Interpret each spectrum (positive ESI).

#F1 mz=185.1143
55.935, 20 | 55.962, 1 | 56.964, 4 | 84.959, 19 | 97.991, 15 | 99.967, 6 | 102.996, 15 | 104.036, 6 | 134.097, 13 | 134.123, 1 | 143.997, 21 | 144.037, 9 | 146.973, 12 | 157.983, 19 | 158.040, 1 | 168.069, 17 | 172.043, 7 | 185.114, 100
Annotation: Likely inorganic or metal-containing ion. A better scan would help confirm this. Retention time: 4.8 min.

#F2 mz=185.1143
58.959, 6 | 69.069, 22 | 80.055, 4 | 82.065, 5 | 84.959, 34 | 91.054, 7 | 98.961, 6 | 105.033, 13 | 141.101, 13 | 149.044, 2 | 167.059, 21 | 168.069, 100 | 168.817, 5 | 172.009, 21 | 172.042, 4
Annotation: Likely inorganic or metal-containing ion. A better scan would help confirm this. Retention time: 4.8 min.

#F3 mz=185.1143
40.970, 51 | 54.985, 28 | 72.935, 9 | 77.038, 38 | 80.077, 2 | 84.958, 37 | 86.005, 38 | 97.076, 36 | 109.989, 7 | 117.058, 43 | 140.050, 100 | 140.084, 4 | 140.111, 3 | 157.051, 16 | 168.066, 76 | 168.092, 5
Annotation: Likely inorganic or metal-containing ion. A better scan would help confirm this. Retention time: 4.8 min.

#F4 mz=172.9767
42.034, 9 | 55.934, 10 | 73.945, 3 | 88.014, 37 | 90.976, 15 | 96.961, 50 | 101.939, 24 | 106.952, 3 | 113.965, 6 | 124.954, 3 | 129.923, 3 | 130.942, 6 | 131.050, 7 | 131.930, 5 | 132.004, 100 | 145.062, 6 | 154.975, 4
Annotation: Likely inorganic or metal-containing ion. Retention time: 4.8 min.

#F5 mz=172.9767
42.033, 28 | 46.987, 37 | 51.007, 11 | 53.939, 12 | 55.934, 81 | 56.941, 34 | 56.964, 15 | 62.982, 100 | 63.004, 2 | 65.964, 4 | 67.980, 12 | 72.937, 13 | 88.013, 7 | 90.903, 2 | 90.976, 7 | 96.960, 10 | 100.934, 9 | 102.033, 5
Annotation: Likely inorganic or metal-containing ion. Retention time: 4.8 min.

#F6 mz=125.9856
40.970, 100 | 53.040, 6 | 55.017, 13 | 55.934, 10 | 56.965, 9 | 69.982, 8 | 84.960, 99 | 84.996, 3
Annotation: Likely inorganic or metal-containing ion. Retention time: 4.8 min.

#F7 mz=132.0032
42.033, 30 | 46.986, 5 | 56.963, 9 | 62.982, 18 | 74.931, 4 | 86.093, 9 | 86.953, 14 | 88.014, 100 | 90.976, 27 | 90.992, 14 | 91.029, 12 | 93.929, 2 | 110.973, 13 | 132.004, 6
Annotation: Likely salt cluster ion: C3H4NO2Na2+. A better scan would help confirm this. Retention time: 4.8 min.

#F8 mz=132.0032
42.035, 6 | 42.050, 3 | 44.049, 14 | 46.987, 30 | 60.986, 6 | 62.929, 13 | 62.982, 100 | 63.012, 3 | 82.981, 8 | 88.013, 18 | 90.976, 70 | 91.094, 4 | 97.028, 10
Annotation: Likely inorganic or metal-containing ion. Retention time: 4.8 min.

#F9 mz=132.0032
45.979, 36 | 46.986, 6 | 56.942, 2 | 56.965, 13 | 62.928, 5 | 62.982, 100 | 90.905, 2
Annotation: Likely inorganic or metal-containing ion. Retention time: 4.8 min.

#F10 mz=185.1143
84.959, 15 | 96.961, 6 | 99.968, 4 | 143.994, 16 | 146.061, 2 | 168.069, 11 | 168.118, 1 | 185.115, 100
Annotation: Likely inorganic or metal-containing ion. A better scan would help confirm this. Retention time: 4.8 min.

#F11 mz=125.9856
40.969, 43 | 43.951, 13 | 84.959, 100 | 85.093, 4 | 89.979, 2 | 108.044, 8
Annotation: Likely inorganic or metal-containing ion. Retention time: 4.8 min.

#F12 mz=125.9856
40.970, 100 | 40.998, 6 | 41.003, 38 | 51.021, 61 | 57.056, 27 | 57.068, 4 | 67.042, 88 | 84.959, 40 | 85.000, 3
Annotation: Likely inorganic or metal-containing ion. A better scan would help confirm this. Retention time: 4.8 min.

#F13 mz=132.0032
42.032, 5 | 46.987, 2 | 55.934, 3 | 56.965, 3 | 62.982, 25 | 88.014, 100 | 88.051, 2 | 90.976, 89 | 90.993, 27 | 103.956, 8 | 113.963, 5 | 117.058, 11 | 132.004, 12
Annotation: Likely salt cluster ion: C3H4NO2Na2+. A better scan would help confirm this. Retention time: 4.8 min.

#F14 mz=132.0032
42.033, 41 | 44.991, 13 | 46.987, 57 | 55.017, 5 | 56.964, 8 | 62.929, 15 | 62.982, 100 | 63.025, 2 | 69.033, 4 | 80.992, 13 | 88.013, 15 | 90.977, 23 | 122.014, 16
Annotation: Likely inorganic or metal-containing ion. Retention time: 4.8 min.

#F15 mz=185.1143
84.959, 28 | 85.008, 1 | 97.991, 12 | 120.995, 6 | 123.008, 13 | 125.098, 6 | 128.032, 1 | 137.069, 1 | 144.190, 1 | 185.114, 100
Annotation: Likely inorganic or metal-containing ion. A better scan would help confirm this. Retention time: 4.9 min.

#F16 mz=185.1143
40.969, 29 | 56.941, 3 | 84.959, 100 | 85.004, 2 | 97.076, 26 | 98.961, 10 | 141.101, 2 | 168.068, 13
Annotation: Likely inorganic or metal-containing ion. A better scan would help confirm this. Retention time: 4.9 min.

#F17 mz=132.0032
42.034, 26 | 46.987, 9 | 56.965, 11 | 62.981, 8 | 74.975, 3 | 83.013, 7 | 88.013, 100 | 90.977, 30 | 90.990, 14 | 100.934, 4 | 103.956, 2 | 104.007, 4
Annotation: Likely salt cluster ion: C3H4NO2Na2+. A better scan would help confirm this. Retention time: 4.9 min.

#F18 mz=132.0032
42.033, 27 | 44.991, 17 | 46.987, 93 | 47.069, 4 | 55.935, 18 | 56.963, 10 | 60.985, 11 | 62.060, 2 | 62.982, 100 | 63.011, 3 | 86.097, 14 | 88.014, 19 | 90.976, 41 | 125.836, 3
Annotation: Likely inorganic or metal-containing ion. Retention time: 4.9 min.

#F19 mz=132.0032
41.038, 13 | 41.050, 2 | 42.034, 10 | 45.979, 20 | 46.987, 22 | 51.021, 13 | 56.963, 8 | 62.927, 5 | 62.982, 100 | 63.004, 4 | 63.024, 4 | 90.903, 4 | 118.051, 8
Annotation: Likely inorganic or metal-containing ion. Retention time: 4.9 min.

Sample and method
Species: Aspergillus section Flavi
Acquired on: Agilent Quadrupole Time-of-Flight LC/MS
Preparation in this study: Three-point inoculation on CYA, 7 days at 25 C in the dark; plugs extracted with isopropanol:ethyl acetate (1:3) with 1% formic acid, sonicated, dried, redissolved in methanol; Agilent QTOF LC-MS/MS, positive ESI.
Time: 7 days
Extract: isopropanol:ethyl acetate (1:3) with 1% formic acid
Medium: Czapek yeast agar (CYA)
Material: agar culture plugs
Study: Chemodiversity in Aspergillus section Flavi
